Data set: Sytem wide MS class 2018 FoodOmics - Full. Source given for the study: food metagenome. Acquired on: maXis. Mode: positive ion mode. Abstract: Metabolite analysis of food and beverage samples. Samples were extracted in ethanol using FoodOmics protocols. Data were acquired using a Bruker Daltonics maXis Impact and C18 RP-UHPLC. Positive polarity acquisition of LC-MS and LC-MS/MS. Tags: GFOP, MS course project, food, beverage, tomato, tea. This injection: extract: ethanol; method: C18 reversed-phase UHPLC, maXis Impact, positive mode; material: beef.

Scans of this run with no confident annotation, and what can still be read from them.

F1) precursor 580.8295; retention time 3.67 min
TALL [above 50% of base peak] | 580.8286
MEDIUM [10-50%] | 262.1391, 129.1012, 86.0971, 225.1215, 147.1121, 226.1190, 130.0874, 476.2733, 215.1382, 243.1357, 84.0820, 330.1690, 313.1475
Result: Fragments with one fitting formula: 130.0874 C6H12NO2+, 86.0971 C5H12N+. Often a marker: 86.0971 (leucine or isoleucine immonium); isomers are possible.

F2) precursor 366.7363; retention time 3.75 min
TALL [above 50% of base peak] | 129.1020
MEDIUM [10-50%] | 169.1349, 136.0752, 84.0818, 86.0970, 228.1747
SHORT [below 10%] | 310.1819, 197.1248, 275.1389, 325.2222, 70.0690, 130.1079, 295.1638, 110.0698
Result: Fragments with one fitting formula: 86.0970 C5H12N+, 84.0818 C5H10N+. Often a marker: 86.0970 (leucine or isoleucine immonium), 84.0818 (lysine or pipecolate immonium); isomers are possible.

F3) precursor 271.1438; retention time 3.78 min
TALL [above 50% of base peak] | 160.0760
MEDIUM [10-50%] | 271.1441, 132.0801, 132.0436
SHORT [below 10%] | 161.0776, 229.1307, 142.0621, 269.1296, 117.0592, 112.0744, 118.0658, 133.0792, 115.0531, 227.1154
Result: Fragments with one fitting formula: 118.0658 C8H8N+. Ranked ion formulas (unconfirmed): C16H19N2O2+ (score 0.31, explains 32%).

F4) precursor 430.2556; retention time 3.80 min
TALL [above 50% of base peak] | 156.0765 [C6H10N3O2+], 253.1286 [C10H21O7+], 157.0965, 235.1191 [C10H19O6+]
MEDIUM [10-50%] | 169.1337 [C9H17N2O+], 185.0926 [C8H13N2O3+], 197.1273, 110.0712 [C5H8N3+], 183.1497 [C10H19N2O+], 70.0668, 211.1442 [C11H19N2O2+], 254.1300
SHORT [below 10%] | 86.0977, 310.2130 [C16H28N3O3+]
Result: Ion C20H36N3O7+, likely [M+H]+ of C20H35N3O7; structure open. A better scan would help confirm this.
Structure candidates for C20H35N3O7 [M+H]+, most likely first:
- 0.18 CCCCCCCC(=O)NC(COC1OC(CO)C(O)C(O)C1O)Cc1cnc[nH]1 (in silico)
- 0.82 something else

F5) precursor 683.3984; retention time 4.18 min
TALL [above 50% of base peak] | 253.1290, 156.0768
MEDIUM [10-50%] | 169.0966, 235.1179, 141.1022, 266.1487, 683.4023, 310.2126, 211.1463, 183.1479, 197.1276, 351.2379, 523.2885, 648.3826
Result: Fragments with one fitting formula: 156.0768 C6H10N3O2+.

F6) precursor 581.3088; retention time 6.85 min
TALL [above 50% of base peak] | 155.0101 [C3H8O5P+]
MEDIUM [10-50%] | 339.2893 [C21H39O3+], 98.9845 [H4O4P+], 265.2522 [C18H33O+]
SHORT [below 10%] | 317.0646 [C9H18O10P+], 340.2917, 247.2419 [C18H31+], 121.1012 [C9H13+], 184.0732, 266.2603, 427.3065, 475.2112, 135.1177, 116.9959
Result: A weak lead: LPI 18:1, C27H51O12P, [M+H-H2O]+.

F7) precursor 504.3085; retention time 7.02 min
TALL [above 50% of base peak] | 339.2897 [C21H39O3+]
MEDIUM [10-50%] | 459.2476, 184.0739, 363.2889 [C23H39O3+], 120.9660, 164.0076, 340.2913, 104.1078 [C5H14NO+], 364.2911
SHORT [below 10%] | 121.1017 [C9H13+], 502.2865, 205.1932, 460.2508, 271.2433 [C20H31+]
Result: Ion formula probably C25H47NO7P+.

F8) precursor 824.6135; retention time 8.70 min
TALL [above 50% of base peak] | 184.0730
MEDIUM [10-50%] | 824.6141 [precursor], 765.5411 [C42H79NaO8P+]
SHORT [below 10%] | 146.9810, 351.2873 [C20H40NaO3+], 641.5517, 822.6305, 764.5885, 766.5424, 768.5883 [C42H84NNaO7P+], 185.0749, 640.5999, 642.5578, 767.5878
Result: Ion formula probably C45H88NNaO8P+. The call may need more than this one scan.

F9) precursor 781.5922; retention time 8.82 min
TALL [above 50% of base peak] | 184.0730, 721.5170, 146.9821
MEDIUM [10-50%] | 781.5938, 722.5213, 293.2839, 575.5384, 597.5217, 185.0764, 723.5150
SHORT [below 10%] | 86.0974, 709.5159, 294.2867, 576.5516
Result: Ion formula probably C43H84NNaO7P+. Likely class: Glycerophospholipids. The selected precursor is its M+1 isotope peak.

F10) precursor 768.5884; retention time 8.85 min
TALL [above 50% of base peak] | 184.0730
MEDIUM [10-50%] | 709.5148, 768.5877 [precursor], 146.9813, 710.5181, 563.5402 [C37H71O3+]
SHORT [below 10%] | 707.4999, 766.5741, 564.5423, 86.0972 [C5H12N+], 185.0763, 585.5220, 711.5210, 708.5015
Result: Ion formula probably C44H83NO7P+. Another ion of the same compound would help confirm this.

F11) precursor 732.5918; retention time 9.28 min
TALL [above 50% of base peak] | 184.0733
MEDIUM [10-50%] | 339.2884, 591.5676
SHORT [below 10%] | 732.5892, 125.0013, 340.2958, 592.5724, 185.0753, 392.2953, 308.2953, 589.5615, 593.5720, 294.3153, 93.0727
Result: Ion formula probably C41H83NO7P+. The call may need more than this one scan.

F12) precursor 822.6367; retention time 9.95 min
TALL [above 50% of base peak] | 184.0727
MEDIUM [10-50%] | 760.5326, 819.6071, 146.9801, 759.5302
SHORT [below 10%] | 822.6288, 636.5460, 820.6119, 761.5317, 640.5983, 185.0768, 709.5162 [C41H74O7P+], 641.5411, 764.5916
Result: Ion formula probably C48H89NO7P+. Likely class: Glycerophospholipids.

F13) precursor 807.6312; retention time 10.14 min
TALL [above 50% of base peak] | 184.0733
MEDIUM [10-50%] | 146.9821 [C2H5NaO4P+]
SHORT [below 10%] | 748.5621 [C42H80NNaO6P+], 624.5721, 807.6354 [precursor], 751.5266, 627.5276, 625.5219, 86.0966 [C5H12N+], 353.3037 [C20H42NaO3+], 747.5288, 753.5408, 749.5299, 605.5458
Result: Ion formula probably C45H89N2NaO6P+.

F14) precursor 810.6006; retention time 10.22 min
TALL [above 50% of base peak] | 184.0729
MEDIUM [10-50%] | 146.9812 [C2H5NaO4P+]
SHORT [below 10%] | 810.5959 [precursor], 753.5412 [C41H79NaO8P+], 751.5227, 353.3056 [C22H41O3+], 627.5319 [C39H72NaO4+], 624.5630, 807.6330, 629.5519, 605.5479 [C37H74NaO4+], 625.5684, 207.9983, 752.5320
Result: Composition C44H86NNaO8P+; not identified further. A better scan would help confirm this.

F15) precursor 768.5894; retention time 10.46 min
TALL [above 50% of base peak] | 184.0729
MEDIUM [10-50%] | 709.5157 [C41H74O7P+], 768.5899 [precursor], 710.5182, 146.9822
SHORT [below 10%] | 563.5425 [C37H71O3+], 185.0760, 766.5709, 86.0963 [C5H12N+], 564.5413, 124.9979, 585.5200, 707.5040, 586.5303
Result: Ion formula probably C44H83NO7P+. Another ion of the same compound would help confirm this.
